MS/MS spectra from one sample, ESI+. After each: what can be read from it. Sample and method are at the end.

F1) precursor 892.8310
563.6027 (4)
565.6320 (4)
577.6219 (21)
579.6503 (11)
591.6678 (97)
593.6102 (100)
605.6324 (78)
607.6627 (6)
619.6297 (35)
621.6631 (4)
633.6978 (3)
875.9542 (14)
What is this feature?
Ion formula probably C56H110NO6+. Class: Glycerolipids. This scan alone may not settle the call. RT = 29.4 min

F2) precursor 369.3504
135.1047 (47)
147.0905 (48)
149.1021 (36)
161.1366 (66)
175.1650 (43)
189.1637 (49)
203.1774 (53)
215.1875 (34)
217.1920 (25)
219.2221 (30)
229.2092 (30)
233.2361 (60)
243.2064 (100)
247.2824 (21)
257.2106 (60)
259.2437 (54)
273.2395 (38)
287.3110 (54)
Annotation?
Ion formula probably C27H45+. This scan alone may not settle the call. Much of the strong signal is not assigned to this ion. RT = 29.7 min

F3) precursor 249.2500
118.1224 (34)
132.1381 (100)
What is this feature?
Unassigned. RT = 30.0 min

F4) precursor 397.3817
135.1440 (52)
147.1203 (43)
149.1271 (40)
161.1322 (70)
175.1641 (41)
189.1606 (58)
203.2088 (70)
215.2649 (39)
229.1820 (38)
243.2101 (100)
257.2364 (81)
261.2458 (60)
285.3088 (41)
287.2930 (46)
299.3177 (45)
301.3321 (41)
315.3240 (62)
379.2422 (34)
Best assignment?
Ion formula probably C29H49+. Much of the strong signal is not assigned to this ion. RT = 29.4 min

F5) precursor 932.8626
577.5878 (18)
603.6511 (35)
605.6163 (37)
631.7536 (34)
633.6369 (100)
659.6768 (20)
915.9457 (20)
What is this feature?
Ion formula probably C59H114NO6+. This scan alone may not settle the call. RT = 29.7 min

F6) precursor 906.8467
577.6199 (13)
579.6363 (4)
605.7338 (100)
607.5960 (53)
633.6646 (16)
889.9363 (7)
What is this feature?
The ion is C57H112NO6+. This scan alone may not settle the call. RT = 29.7 min

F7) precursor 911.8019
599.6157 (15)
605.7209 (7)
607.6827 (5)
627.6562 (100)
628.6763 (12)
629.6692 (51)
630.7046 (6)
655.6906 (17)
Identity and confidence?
The ion is C57H108NaO6+. This scan alone may not settle the call. RT = 29.9 min

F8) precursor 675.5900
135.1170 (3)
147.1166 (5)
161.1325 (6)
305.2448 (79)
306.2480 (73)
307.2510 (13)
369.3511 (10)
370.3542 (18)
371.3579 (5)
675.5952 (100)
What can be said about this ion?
By mass alone: 161.1325 C12H17+, 147.1166 C11H15+. RT = 29.6 min

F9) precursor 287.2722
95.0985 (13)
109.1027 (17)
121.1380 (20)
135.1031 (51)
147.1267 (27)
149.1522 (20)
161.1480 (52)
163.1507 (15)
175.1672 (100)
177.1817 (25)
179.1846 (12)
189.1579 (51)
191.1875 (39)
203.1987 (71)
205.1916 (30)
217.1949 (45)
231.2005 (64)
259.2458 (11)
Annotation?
The ion is C21H35+. This scan alone may not settle the call. Much of the strong signal is not assigned to this ion. RT = 29.6 min

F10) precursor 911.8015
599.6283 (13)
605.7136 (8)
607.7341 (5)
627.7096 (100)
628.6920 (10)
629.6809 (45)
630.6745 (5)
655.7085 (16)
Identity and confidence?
The ion is C57H108NaO6+. This scan alone may not settle the call. RT = 29.7 min

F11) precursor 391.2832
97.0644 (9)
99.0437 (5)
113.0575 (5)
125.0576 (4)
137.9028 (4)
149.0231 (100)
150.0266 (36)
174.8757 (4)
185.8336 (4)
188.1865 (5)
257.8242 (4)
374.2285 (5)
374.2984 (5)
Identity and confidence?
[M+H]+ of C24H38O4; a weak lead is Dioctyl Phthalate, CCCCCCCCOC(=O)c1ccccc1C(=O)OCCCCCCCC or something close to it. Class: Benzene and substituted derivatives. RT = 30.1 min.
Candidates for C24H38O4 [M+H]+, with the chance of each: Dioctyl Phthalate, CCCCCCCCOC(=O)c1ccccc1C(=O)OCCCCCCCC, p=0.08; Diisooctyl phthalate, CC(C)CCCCCOC(=O)c1ccccc1C(=O)OCCCCCC(C)C, p=0.07; Di-n-2-propylpentylphthalate, CCCC(CCC)COC(=O)c1ccccc1C(=O)OCC(CCC)CCC, p=0.06; none of these, p=0.79

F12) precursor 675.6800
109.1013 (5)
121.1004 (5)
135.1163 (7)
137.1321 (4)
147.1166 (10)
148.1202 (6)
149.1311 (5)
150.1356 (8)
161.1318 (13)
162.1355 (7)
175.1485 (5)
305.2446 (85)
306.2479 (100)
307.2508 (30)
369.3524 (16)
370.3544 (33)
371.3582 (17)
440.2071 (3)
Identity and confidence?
By mass alone: 161.1318 C12H17+, 147.1166 C11H15+, 135.1163 C10H15+. RT = 29.4 min

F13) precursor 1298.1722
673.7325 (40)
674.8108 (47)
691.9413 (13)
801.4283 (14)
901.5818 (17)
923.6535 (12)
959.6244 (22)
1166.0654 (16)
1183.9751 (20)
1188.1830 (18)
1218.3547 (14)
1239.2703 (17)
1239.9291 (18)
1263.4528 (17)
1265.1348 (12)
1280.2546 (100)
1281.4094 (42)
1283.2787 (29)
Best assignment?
Ion formula probably C90H153O4+. This ion alone may not settle the call. RT = 29.6 min

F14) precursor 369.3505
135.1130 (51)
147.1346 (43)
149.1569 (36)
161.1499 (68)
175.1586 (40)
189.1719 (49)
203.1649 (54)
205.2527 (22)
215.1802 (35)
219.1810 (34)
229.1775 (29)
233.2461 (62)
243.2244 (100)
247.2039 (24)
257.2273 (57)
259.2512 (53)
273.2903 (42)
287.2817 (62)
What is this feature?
Ion formula probably C27H45+. This scan alone may not settle the call. Much of the strong signal is not assigned to this ion. RT = 29.9 min

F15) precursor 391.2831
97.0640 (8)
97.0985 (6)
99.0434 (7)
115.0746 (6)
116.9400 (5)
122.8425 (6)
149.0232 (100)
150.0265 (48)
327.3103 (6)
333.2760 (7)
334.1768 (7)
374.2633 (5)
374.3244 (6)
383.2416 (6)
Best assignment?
C24H39O4+; most likely C24H38O4 as [M+H]+. No structure assigned. Class: Benzene and substituted derivatives. RT = 30.0 min.
Candidates for C24H38O4 [M+H]+, with the chance of each: Dioctyl Phthalate, CCCCCCCCOC(=O)c1ccccc1C(=O)OCCCCCCCC, p=0.06; Diisooctyl phthalate, CC(C)CCCCCOC(=O)c1ccccc1C(=O)OCCCCCC(C)C, p=0.06; Di-n-2-propylpentylphthalate, CCCC(CCC)COC(=O)c1ccccc1C(=O)OCC(CCC)CCC, p=0.05; none of these, p=0.83

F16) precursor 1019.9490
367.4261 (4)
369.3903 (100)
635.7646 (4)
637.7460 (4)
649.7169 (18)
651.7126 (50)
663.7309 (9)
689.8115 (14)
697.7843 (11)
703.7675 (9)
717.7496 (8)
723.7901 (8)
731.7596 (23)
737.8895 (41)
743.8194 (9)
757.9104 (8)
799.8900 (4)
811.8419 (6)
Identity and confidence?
Ion formula probably C72H123O2+. This scan alone may not settle the call. RT = 29.5 min

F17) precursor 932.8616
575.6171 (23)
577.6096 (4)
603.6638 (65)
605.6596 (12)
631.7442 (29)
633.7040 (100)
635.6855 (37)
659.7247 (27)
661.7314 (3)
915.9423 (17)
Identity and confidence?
Ion formula probably C59H114NO6+. RT = 29.8 min

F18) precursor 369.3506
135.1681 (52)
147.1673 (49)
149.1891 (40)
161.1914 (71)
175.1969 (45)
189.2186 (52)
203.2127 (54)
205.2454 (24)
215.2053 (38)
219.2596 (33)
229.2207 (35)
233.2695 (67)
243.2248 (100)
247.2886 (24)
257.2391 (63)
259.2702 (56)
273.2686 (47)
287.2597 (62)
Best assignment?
The ion is C27H45+. This scan alone may not settle the call. Much of the strong signal is not assigned to this ion. RT = 29.4 min

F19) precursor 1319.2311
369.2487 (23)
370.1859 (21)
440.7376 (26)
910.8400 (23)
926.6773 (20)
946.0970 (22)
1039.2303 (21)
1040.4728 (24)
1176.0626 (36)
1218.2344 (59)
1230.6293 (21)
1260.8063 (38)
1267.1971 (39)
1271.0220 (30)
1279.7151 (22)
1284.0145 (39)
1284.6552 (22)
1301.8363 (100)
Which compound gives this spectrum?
Ion formula probably C90H160NO4+. This ion alone may not settle the call. RT = 29.5 min

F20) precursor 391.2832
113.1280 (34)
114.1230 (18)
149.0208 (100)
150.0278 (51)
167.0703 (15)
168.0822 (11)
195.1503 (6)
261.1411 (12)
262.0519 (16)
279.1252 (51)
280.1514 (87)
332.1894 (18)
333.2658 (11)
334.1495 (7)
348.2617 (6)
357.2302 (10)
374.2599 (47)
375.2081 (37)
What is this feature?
Ion formula probably C24H39O4+. Much of the strong signal is not assigned to this ion. RT = 30.1 min

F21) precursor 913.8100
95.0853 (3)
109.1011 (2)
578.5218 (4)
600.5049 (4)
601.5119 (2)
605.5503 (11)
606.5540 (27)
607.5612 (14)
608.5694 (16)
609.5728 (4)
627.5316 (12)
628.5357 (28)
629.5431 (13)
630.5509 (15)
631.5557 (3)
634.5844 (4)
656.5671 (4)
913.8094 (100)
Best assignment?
Ion formula probably C57H108NaO6+. The selected precursor is its M+2 isotope peak. RT = 29.8 min

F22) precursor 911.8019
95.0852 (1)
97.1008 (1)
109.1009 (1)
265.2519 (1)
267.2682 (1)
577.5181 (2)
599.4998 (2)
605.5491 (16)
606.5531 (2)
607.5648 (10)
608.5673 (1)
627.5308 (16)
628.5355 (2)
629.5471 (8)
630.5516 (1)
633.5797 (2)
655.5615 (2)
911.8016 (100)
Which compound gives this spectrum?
C57H108NaO6+; most likely C57H108O6 as [M+Na]+. No structure assigned. Class: Glycerolipids. RT = 29.9 min

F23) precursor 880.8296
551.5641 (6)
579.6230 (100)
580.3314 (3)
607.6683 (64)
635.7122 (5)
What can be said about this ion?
Ion formula probably C55H110NO6+. This scan alone may not settle the call. RT = 30.0 min

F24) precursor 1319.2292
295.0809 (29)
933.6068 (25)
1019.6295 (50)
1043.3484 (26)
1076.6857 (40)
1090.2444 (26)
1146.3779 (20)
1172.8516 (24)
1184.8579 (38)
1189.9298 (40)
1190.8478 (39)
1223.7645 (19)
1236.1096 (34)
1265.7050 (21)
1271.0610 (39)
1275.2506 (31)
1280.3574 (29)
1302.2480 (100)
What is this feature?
Ion formula probably C90H160NO4+. This ion alone may not settle the call. Much of the strong signal is not assigned to this ion. RT = 29.5 min

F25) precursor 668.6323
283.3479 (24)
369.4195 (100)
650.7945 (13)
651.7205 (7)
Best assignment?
Ion formula probably C45H82NO2+. This scan alone may not settle the call. Much of the strong signal is not assigned to this ion. RT = 29.5 min

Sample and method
Instrument: LTQ Velos ETD
Method: LC-MS/MS lipidomics, positive mode
Run type: pooled QC
Data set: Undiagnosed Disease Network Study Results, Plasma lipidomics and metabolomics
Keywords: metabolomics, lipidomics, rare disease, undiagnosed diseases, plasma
